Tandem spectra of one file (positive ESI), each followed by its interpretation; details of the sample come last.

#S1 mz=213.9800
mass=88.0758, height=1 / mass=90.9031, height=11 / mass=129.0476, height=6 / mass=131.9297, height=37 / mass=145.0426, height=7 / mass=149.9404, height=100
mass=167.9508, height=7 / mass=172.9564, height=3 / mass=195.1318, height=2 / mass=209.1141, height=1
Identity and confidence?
Likely inorganic or metal-containing ion. Confidence 0.80. Observed at 551 s.

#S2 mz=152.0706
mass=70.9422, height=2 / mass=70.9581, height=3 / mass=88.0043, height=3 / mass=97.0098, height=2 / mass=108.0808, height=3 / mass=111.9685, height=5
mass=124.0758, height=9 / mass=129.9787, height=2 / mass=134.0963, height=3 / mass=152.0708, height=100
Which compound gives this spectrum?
Ion C8H10NO2+, likely [M+H]+ of C8H9NO2; structure open. Observed at 541 s.

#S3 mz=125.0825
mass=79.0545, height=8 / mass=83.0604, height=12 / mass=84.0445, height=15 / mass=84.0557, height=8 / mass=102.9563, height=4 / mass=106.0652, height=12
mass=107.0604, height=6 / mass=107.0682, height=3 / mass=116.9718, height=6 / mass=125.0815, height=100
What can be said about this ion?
Ion formula probably C5H9N4+. Observed at 546 s.

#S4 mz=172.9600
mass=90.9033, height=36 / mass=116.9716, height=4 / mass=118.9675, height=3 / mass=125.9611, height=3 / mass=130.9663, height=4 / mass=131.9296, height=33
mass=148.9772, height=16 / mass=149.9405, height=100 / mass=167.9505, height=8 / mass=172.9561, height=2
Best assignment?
Likely inorganic or metal-containing ion. Confidence 0.80. Observed at 543 s.

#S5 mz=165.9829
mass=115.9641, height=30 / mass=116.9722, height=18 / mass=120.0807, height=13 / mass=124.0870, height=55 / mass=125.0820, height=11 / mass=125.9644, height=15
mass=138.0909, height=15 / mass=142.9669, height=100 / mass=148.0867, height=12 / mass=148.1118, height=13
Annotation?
Likely inorganic or metal-containing ion. A better scan would help confirm this. Confidence 0.78. Observed at 545 s.

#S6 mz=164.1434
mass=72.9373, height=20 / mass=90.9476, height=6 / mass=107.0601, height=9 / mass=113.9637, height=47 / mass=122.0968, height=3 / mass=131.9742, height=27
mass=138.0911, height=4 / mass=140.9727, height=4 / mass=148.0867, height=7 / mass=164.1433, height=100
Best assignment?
Likely inorganic or metal-containing ion. A better scan would help confirm this. Confidence 0.78. Observed at 550 s.

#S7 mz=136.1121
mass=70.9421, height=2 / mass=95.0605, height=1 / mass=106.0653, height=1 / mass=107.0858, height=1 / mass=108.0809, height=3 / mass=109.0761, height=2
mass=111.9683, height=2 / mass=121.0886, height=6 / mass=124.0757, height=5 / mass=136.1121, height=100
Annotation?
Ion formula C9H14N+; adduct and structure open. Observed at 542 s.

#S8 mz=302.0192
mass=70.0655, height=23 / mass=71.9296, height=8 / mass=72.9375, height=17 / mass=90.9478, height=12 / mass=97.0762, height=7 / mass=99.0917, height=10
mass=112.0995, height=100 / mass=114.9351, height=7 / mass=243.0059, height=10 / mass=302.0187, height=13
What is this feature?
Not annotated. Observed at 541 s.

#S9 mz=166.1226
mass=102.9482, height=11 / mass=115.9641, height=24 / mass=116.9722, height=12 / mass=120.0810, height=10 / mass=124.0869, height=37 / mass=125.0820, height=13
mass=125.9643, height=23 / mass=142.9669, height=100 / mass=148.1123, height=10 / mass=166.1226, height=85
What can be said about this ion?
Ion formula probably C10H16NO+. This spectrum alone may not be enough to confirm it. Observed at 545 s.

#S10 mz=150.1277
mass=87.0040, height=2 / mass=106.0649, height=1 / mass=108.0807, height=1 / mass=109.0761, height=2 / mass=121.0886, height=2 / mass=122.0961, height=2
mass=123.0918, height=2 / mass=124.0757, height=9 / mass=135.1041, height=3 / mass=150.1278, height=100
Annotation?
Ion formula C10H16N+; adduct and structure open. Observed at 545 s.

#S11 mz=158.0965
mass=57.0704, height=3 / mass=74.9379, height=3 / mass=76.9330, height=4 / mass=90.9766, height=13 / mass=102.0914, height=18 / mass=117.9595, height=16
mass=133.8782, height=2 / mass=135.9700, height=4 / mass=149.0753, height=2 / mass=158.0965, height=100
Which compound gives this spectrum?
Likely inorganic or metal-containing ion. A better scan would help confirm this. Confidence 0.78. Observed at 552 s.

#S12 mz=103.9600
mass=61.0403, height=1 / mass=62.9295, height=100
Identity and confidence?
Likely inorganic or metal-containing ion. A better scan would help confirm this. Confidence 0.78. Observed at 548 s.

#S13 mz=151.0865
mass=87.0042, height=3 / mass=88.0043, height=2 / mass=97.0094, height=3 / mass=108.0806, height=5 <C7H10N+ (HNCO lost)> / mass=109.0760, height=2 <C6H9N2+ (C2H2O lost)> / mass=121.0887, height=2
mass=123.0914, height=2 <C7H11N2+ (CO lost)> / mass=124.0758, height=16 <C7H10NO+ (HCN lost)> / mass=134.0965, height=2 / mass=151.0866, height=100 <C8H11N2O+ (precursor)>
Annotation?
Ion C8H11N2O+, likely [M+H]+ of C8H10N2O; structure open. Confidence 0.84. Observed at 544 s.

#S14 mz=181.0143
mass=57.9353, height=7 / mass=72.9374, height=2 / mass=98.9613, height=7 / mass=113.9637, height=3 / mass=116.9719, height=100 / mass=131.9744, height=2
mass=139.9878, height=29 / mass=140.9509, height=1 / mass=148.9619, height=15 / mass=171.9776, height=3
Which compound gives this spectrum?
Likely inorganic or metal-containing ion. Confidence 0.80. Observed at 552 s.

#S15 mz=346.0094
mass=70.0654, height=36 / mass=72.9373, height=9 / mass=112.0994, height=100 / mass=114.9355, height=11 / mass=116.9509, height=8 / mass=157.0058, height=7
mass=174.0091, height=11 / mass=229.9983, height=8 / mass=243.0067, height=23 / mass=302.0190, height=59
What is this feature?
Mass differences fit CO2 to 302.0190. Observed at 553 s.

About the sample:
Sample origin: Rattus norvegicus
Mass spectrometer: Q Exactive
Preparation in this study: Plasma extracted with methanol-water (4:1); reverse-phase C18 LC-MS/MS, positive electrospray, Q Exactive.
Time: day 60
Material: blood plasma
Extract: methanol-water (4:1)
Light cycle: normal light-dark
Method: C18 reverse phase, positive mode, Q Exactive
Treatment: control diet
Latitude and longitude as deposited: 40.10 N, 102.50 W
Strain: Sprague-Dawley
Title: ONR Primary - Rat - plasma
Keywords: GNPS, ONR, sleep, metabolomics
Repository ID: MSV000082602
